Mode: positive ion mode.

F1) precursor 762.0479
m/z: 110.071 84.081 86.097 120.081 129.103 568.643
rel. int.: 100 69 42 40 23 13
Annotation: Small ions: 129.103 C6H13N2O+, 120.081 C8H10N+, 110.071 C5H8N3+, 86.097 C5H12N+, 84.081 C5H10N+. The spectrum may be mixed. RT = 1037 s CE 50.

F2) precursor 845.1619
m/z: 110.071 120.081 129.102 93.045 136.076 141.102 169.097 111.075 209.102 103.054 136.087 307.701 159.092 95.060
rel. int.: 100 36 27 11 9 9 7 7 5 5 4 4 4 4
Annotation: Small ions: 169.097 C8H13N2O2+, 141.102 C7H13N2O+, 136.076 C8H10NO+, 129.102 C6H13N2O+, 120.081 C8H10N+, 110.071 C5H8N3+, 103.054 C8H7+, 93.045 C5H5N2+. The spectrum may be mixed. RT = 1041 s CE 50.

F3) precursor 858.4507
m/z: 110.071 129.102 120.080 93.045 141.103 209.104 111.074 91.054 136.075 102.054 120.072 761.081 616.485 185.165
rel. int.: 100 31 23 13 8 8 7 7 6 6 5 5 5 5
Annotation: Small ions: 136.075 C8H10NO+, 129.102 C6H13N2O+, 120.080 C8H10N+, 110.071 C5H8N3+, 102.054 C4H8NO2+, 93.045 C5H5N2+, 91.054 C7H7+. RT = 1041 s CE 50.

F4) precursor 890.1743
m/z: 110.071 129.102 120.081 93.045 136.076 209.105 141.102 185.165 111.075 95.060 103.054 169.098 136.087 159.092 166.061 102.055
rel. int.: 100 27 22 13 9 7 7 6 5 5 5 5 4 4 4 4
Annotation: Small ions: 141.102 C7H13N2O+, 136.076 C8H10NO+, 129.102 C6H13N2O+, 120.081 C8H10N+, 110.071 C5H8N3+, 93.045 C5H5N2+. RT = 1049 s CE 50.

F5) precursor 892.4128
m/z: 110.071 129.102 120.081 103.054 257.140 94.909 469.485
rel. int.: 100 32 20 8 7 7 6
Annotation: Small ions: 129.102 C6H13N2O+, 120.081 C8H10N+, 110.071 C5H8N3+, 103.054 C8H7+. The spectrum may be mixed. RT = 1049 s CE 50.

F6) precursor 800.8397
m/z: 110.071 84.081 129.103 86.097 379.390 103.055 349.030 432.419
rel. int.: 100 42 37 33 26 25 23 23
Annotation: Small ions: 110.071 C5H8N3+, 103.055 C8H7+, 86.097 C5H12N+, 84.081 C5H10N+. RT = 1050 s CE 50.

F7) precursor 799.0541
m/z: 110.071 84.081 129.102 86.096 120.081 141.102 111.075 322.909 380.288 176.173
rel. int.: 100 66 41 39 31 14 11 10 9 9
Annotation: Small ions: 141.102 C7H13N2O+, 129.102 C6H13N2O+, 120.081 C8H10N+, 110.071 C5H8N3+, 86.096 C5H12N+, 84.081 C5H10N+. The spectrum may be mixed. RT = 1050 s CE 50.

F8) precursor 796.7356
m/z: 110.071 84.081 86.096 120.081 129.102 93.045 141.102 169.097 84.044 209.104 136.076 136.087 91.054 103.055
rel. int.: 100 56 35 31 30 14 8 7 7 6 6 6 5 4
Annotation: Small ions: 169.097 C8H13N2O2+, 141.102 C7H13N2O+, 136.076 C8H10NO+, 129.102 C6H13N2O+, 120.081 C8H10N+, 110.071 C5H8N3+, 93.045 C5H5N2+, 86.096 C5H12N+, 84.081 C5H10N+, 84.044 C4H6NO+. The spectrum may be mixed. RT = 1051 s CE 50.

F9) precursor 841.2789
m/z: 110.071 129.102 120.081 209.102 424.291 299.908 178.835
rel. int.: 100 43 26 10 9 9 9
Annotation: Small ions: 129.102 C6H13N2O+, 120.081 C8H10N+, 110.071 C5H8N3+. The spectrum may be mixed. RT = 1058 s CE 50.

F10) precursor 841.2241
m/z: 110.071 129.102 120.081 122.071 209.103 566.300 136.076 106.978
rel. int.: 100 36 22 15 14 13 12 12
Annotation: Small ions: 136.076 C8H10NO+, 129.102 C6H13N2O+, 122.071 C6H8N3+, 120.081 C8H10N+, 110.071 C5H8N3+. The spectrum may be mixed. RT = 1059 s CE 50.

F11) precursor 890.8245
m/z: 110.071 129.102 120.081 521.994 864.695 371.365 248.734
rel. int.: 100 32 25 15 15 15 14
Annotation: Small ions: 129.102 C6H13N2O+, 120.081 C8H10N+, 110.071 C5H8N3+. The spectrum may be mixed. RT = 1060 s CE 50.

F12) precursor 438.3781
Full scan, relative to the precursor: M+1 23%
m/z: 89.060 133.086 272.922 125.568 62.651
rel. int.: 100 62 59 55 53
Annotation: Ion formula probably C23H52NO6+. Some main peaks are unassigned, so the spectrum may be mixed. RT = 1154 s CE 50.

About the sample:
Species: Homo sapiens (uninfected)
Instrument: Thermo Orbitrap Exploris 240
Treatment: vehicle (DMSO)
Health: uninfected
Time: 12 h
Material: red blood cells
Sample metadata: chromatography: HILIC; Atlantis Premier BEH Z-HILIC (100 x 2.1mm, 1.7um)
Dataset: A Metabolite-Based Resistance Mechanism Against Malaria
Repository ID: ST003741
